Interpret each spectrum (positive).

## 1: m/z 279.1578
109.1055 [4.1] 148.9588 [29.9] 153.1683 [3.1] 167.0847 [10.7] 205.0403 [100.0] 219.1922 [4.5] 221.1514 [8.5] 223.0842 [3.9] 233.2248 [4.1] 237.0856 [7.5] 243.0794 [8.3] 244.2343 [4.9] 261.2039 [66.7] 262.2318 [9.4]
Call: Ion formula C16H23O4+; adduct and structure open. A better scan would help confirm this. Much of the strong signal is not assigned to this ion. RT = 2407 s

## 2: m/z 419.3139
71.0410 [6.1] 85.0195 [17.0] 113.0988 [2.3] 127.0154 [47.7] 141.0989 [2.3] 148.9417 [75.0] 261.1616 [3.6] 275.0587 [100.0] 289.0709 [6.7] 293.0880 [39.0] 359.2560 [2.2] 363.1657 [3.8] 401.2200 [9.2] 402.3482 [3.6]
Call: Ion formula C26H43O4+; adduct and structure open. A better scan would help confirm this. Much of the strong signal is not assigned to this ion. RT = 2474 s

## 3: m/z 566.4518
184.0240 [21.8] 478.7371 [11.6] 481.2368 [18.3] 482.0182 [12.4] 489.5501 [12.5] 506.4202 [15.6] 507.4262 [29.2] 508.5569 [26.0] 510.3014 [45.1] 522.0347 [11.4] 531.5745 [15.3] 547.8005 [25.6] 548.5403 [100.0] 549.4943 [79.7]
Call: Ion formula C30H65NO6P+; adduct and structure open. A better scan would help confirm this. Much of the strong signal is not assigned to this ion. RT = 2425 s

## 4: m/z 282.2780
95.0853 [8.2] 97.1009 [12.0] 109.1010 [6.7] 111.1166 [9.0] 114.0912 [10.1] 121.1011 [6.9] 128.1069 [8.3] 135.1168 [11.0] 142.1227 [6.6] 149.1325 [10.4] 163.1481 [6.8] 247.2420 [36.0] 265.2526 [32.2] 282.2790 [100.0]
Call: A weak lead: FA 18:1 amide, C18H35NO, [M+H]+. RT = 2480 s.
Fragment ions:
- 282.2790 C18H36NO+ (precursor)
- 265.2526 C18H33O+ (loss of NH3)
- 247.2420 C18H31+ (loss of H2O + NH3)
- 149.1325 C11H17+ (loss of C7H19NO)
- 142.1227 C8H16NO+ (loss of C10H20)
- 135.1168 C10H15+ (loss of C8H21NO)
- 128.1069 C7H14NO+ (loss of C11H22)
- 121.1011 C9H13+ (loss of C9H23NO)
- 114.0912 C6H12NO+ (loss of C12H24)
- 111.1166 C8H15+ (loss of C10H21NO)
- 109.1010 C8H13+ (loss of C10H23NO)
- 97.1009 C7H13+ (loss of C11H23NO)
- 95.0853 C7H11+ (loss of C11H25NO)

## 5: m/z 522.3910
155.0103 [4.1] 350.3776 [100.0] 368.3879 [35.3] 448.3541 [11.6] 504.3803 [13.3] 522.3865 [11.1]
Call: A weak lead: LPE O-22:1, C27H56NO6P, [M+H]+. RT = 2467 s.
Fragment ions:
- 522.3865 C27H57NO6P+ (precursor)
- 504.3803 C27H55NO5P+ (loss of H2O)
- 448.3541 C24H51NO4P+ (loss of C3H6O2)
- 368.3879 C24H50NO+ (loss of C3H7O5P)
- 350.3776 C24H48N+ (loss of C3H9O6P)
- 155.0103 C3H8O5P+

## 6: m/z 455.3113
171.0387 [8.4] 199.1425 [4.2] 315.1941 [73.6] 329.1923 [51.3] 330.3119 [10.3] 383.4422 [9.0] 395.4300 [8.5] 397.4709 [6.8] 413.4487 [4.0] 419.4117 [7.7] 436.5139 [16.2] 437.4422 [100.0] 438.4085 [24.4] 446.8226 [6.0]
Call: Tentative composition C27H44NaO4+. A better scan would help confirm this. RT = 2447 s

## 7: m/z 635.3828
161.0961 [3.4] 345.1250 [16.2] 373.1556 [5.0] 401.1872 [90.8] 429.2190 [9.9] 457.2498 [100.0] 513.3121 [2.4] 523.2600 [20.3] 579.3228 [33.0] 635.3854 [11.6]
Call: Precursor loses C4H8 to 579.3228. Candidate ion formulas, none certain: C39H56O5P+ 0.47. RT = 2457 s

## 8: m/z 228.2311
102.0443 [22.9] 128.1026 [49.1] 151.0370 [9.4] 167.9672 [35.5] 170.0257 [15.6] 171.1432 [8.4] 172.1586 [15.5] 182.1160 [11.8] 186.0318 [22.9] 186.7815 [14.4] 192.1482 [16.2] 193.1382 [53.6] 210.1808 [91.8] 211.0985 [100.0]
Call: Tentative composition C14H30NO+. Much of the strong signal is not assigned to this ion. RT = 2424 s

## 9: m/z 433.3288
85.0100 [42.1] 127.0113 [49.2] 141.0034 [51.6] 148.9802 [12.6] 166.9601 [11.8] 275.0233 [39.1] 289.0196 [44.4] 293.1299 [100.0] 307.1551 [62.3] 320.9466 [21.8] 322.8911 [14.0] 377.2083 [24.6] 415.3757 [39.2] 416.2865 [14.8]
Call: Tentative composition C27H45O4+. A better scan would help confirm this. Much of the strong signal is not assigned to this ion. RT = 2427 s

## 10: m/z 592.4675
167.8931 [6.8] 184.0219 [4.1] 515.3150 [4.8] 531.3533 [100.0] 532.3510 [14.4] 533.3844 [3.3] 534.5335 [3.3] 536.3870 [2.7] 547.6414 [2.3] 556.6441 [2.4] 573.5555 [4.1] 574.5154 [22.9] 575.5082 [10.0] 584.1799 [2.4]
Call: Ion formula C32H67NO6P+; adduct and structure open. A better scan would help confirm this. Much of the strong signal is not assigned to this ion. RT = 2472 s

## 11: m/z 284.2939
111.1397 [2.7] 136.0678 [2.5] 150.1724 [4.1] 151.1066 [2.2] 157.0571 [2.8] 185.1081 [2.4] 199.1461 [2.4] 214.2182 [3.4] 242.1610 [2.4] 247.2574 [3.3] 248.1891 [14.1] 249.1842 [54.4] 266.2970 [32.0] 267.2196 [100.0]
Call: Tentative composition C18H38NO+. Much of the strong signal is not assigned to this ion. RT = 2478 s

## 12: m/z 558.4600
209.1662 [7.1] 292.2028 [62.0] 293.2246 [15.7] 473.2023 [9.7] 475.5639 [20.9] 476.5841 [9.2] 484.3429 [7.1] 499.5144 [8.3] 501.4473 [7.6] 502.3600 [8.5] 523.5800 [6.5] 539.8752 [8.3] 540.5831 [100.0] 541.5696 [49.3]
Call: Ion formula C34H60N3O3+; adduct and structure open. A better scan would help confirm this. RT = 2466 s

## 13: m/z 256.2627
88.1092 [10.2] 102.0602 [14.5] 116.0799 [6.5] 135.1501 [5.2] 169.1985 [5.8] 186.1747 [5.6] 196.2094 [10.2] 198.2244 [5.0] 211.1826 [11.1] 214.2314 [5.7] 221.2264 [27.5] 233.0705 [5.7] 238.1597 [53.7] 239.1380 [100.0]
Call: Tentative composition C16H34NO+. A better scan would help confirm this. Much of the strong signal is not assigned to this ion. RT = 2484 s

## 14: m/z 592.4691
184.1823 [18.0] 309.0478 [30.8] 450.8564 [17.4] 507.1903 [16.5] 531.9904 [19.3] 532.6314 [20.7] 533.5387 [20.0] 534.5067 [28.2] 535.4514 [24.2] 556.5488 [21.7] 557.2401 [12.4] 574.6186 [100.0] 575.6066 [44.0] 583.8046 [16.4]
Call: Ion formula C32H67NO6P+; adduct and structure open. A better scan would help confirm this. RT = 2410 s

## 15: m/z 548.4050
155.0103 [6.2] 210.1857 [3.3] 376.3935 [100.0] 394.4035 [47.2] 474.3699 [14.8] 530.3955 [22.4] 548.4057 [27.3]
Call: Probably LPE O-24:2, C29H58NO6P, as [M+H]+. A better scan would help confirm this. RT = 2462 s.
Fragment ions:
- 548.4057 C29H59NO6P+ (precursor)
- 530.3955 C29H57NO5P+ (loss of H2O)
- 474.3699 C26H53NO4P+ (loss of C3H6O2)
- 394.4035 C26H52NO+ (loss of C3H7O5P)
- 376.3935 C26H50N+ (loss of C3H9O6P)
- 155.0103 C3H8O5P+

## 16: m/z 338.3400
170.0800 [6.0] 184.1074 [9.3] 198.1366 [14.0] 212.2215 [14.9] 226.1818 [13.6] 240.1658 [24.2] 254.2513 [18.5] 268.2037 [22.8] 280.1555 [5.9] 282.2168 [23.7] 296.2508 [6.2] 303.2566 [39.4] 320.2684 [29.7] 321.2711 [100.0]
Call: Tentative composition C22H44NO+. A better scan would help confirm this. RT = 2486 s

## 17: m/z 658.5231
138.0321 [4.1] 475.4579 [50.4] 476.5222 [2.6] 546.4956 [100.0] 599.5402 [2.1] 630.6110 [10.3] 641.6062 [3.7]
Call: Not annotated. RT = 2433 s

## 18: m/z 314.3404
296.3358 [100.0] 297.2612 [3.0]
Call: Tentative composition C20H44NO+. A better scan would help confirm this. Much of the strong signal is not assigned to this ion. RT = 2412 s

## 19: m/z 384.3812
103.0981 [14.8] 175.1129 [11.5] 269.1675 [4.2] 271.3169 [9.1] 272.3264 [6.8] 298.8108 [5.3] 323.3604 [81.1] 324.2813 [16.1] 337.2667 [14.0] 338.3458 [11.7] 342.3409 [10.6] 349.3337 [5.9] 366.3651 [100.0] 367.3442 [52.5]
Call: Tentative composition C24H50NO2+. RT = 2401 s

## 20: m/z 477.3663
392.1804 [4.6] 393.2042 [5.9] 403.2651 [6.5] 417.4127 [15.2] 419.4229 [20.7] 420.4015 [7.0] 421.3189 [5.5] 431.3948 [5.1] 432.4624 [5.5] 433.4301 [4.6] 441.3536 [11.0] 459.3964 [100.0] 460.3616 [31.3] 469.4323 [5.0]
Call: Tentative composition C28H49N2O4+. A better scan would help confirm this. RT = 2414 s

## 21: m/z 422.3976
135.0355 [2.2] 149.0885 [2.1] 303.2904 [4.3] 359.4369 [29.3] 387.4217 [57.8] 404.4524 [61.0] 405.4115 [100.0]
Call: Tentative composition C27H52NO2+. A better scan would help confirm this. Much of the strong signal is not assigned to this ion. RT = 2490 s

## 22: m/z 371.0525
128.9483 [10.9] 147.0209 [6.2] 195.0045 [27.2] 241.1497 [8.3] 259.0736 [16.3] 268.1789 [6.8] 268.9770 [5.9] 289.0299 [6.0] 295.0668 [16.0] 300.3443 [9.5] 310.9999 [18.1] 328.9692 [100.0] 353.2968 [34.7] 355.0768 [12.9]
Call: Likely metal adduct ion. A better scan would help confirm this. RT = 2461 s

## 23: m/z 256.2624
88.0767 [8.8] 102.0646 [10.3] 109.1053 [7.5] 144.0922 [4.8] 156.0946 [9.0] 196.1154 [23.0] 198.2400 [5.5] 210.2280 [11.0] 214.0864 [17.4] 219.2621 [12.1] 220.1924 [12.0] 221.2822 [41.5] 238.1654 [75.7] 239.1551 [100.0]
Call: Tentative composition C16H34NO+. Much of the strong signal is not assigned to this ion. RT = 2415 s

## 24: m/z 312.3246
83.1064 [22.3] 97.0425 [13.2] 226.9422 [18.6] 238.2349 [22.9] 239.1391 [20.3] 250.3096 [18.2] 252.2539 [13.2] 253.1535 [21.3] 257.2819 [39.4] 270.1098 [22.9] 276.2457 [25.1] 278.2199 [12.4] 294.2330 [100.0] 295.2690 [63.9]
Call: Tentative composition C20H42NO+. RT = 2440 s

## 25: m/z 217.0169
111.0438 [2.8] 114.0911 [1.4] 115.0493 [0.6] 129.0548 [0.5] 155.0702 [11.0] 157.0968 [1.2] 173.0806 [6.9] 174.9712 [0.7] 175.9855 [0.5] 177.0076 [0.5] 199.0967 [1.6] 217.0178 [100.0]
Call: Fragments with one fitting formula: 111.0438 C6H7O2+. RT = 2447 s

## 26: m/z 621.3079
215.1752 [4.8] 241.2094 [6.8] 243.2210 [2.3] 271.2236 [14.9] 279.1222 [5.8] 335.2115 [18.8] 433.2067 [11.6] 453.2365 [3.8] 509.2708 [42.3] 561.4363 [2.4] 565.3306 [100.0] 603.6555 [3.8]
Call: Ion formula C33H51O7P2+; adduct and structure open. A better scan would help confirm this. RT = 2416 s

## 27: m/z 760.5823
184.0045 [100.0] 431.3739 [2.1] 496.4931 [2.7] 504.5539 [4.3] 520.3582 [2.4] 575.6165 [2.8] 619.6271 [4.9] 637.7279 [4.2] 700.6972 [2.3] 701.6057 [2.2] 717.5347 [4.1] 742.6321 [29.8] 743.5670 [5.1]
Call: Ion formula C42H83NO8P+; adduct and structure open. A better scan would help confirm this. RT = 2465 s

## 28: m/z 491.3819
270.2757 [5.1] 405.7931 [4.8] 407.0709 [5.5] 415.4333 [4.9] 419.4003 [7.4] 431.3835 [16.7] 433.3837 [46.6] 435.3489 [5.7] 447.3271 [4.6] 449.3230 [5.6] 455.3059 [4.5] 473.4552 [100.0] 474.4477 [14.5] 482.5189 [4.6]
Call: Tentative composition C29H51N2O4+. A better scan would help confirm this. RT = 2452 s

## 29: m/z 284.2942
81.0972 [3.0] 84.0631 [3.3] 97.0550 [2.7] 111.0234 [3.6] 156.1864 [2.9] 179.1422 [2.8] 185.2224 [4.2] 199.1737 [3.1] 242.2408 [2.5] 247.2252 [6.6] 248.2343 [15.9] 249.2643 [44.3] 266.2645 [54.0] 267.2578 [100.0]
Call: Tentative composition C18H38NO+. A better scan would help confirm this. Much of the strong signal is not assigned to this ion. RT = 2406 s

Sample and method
Organism or sample type: Homo sapiens
Acquired on: LTQ Orbitrap Velos
Preparation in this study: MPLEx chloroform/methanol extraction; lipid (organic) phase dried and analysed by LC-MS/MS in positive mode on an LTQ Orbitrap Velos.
This injection: material: Calu-3 2B4 cells; treatment: icMERS-CoV infection; method: lipidomics, positive mode; time: 12 hours
Data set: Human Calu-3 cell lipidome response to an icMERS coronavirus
